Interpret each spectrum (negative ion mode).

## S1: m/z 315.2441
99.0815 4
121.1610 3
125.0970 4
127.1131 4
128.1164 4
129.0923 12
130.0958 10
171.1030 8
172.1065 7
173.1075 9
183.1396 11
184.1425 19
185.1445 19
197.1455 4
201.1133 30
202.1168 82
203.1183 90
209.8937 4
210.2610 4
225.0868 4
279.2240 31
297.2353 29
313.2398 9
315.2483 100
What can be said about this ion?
Not annotated. Elutes at 1.5 min. Energy setting: 30.

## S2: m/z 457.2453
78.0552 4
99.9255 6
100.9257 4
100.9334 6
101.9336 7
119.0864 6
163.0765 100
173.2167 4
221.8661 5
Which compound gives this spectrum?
Candidate ion formulas, none certain: C23H37O9- 0.70; C24H33N4O5- 0.11. If C23H37O9-: fragment formulas: 163.0765 C10H11O2-, 119.0864 C9H11-. Elutes at 1.5 min. Energy setting: 30.

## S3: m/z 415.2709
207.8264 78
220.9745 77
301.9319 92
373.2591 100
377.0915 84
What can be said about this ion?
Tentative composition C22H39O7-. Some main peaks are unassigned, so the spectrum may be mixed. Elutes at 1.5 min. Energy setting: 30.

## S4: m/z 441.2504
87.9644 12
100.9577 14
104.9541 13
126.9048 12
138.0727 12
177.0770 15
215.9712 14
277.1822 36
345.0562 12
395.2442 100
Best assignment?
Tentative composition C23H37O8-. A better scan would help confirm this. Elutes at 1.5 min. Energy setting: 30.
Annotated peaks: 395.2442 = C22H35O6- loss of CH2O2; 277.1822 = C17H25O3-; 177.0770 = C7H13O5-

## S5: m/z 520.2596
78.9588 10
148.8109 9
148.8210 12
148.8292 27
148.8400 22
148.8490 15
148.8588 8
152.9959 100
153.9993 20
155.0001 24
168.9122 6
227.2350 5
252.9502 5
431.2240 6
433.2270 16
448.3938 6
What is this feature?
Ion formula C24H41NO9P-; adduct and structure open. What was isolated is the M+2 isotope of that ion. Elutes at 1.5 min. Energy setting: 30.

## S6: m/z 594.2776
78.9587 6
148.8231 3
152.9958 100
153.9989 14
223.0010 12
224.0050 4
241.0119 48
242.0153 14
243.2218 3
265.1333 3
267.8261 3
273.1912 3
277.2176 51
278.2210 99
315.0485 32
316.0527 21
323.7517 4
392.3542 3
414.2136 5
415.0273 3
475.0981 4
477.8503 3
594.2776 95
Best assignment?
Ion formula C27H46O12P-; adduct and structure open. Class: Glycerophospholipids. What was isolated is the M+1 isotope of that ion. Elutes at 1.5 min. Energy setting: 30.

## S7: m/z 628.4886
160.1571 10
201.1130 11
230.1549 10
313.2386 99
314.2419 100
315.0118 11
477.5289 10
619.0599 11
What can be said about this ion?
Ion formula C36H67O8-; adduct and structure open. What was isolated is the M+1 isotope of that ion. Elutes at 1.5 min. Energy setting: 30.

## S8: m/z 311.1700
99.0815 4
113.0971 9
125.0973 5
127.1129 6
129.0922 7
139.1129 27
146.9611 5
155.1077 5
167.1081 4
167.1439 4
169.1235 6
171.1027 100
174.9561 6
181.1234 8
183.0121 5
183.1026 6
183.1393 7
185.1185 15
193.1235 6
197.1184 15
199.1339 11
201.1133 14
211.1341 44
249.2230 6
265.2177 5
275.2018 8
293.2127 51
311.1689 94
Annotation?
Tentative composition C17H27O3S-. The spectrum may be mixed. Elutes at 1.5 min. Energy setting: 30.
Annotated peaks: 311.1689 = precursor; 211.1341 = C12H19O3-; 199.1339 = C11H19O3-; 197.1184 = C11H17O3-; 193.1235 = C12H17O2-; 185.1185 = C10H17O3-; 183.1393 = C11H19O2-; 183.1026 = C10H15O3-; 183.0121 = C8H7O3S-; 181.1234 = C11H17O2-; 171.1027 = C9H15O3-; 169.1235 = C10H17O2-; 155.1077 = C9H15O2-; 139.1129 = C9H15O-; 129.0922 = C7H13O2-; 127.1129 = C8H15O-; 125.0973 = C8H13O-; 113.0971 = C7H13O-; 99.0815 = C6H11O-

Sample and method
Species: Helicoverpa armigera
Instrument: Thermo Fusion Tribrid Orbitrap
Time: mid response (12-24 h)
Treatment: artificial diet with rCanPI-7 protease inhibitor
Medium: artificial diet
Material: whole larvae
Method: negative mode
Run details: chromatography: Reversed phase; ACQUITY UPLC HSS T3 (100 x 2.1mm,1.8um)
Dataset: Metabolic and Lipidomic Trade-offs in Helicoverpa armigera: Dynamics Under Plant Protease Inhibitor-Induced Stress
